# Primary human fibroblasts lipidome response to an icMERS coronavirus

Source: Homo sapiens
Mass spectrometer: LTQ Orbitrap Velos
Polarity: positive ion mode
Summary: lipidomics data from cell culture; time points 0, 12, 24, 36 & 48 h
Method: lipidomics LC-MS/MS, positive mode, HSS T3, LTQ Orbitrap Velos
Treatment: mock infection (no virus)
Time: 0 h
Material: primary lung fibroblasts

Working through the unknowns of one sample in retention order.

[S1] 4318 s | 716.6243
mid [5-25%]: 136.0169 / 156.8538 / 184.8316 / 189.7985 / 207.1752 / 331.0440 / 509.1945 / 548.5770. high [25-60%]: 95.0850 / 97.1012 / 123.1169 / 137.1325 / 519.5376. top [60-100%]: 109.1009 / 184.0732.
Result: Low-mass fragments fit 137.1325 C10H17+, 123.1169 C9H15+, 109.1009 C8H13+, 97.1012 C7H13+, 95.0850 C7H11+.

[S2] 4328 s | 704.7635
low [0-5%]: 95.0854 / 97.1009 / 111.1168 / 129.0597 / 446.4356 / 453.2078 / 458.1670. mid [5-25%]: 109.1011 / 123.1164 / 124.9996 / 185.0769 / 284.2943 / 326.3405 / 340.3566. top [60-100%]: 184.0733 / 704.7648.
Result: Low-mass fragments fit 123.1164 C9H15+, 109.1011 C8H13+.

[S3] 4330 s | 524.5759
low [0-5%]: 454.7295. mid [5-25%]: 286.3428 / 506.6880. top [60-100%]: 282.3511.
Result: Best ion formula, uncertain: C35H74NO+.

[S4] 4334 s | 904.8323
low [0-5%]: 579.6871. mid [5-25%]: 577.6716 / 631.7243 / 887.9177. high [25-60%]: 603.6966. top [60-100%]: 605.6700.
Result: Best ion formula, uncertain: C57H110NO6+.

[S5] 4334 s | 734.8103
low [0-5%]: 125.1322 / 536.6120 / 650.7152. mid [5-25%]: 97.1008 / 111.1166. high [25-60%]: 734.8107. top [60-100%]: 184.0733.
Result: Low-mass fragments fit 111.1166 C8H15+, 97.1008 C7H13+.

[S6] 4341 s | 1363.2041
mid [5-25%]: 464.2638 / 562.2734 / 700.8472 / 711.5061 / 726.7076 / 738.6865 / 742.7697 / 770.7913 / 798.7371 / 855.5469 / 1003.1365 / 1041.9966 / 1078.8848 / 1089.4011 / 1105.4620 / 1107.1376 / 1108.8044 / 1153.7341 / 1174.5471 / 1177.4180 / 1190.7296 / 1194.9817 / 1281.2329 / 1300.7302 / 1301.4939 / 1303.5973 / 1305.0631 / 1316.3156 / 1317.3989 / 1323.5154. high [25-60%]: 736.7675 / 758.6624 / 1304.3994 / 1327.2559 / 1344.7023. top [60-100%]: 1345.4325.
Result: Ion formula C94H156NO4+; adduct and structure open. Another ion of the same compound would help confirm this.

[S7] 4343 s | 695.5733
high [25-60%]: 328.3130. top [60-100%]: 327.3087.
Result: Ion formula C47H76NaO2+; adduct and structure open. This scan alone may not settle the call.

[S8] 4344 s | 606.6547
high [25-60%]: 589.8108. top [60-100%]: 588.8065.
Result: Reads as inorganic or metal-containing ion. This scan alone may not settle the call. Confidence 0.78.
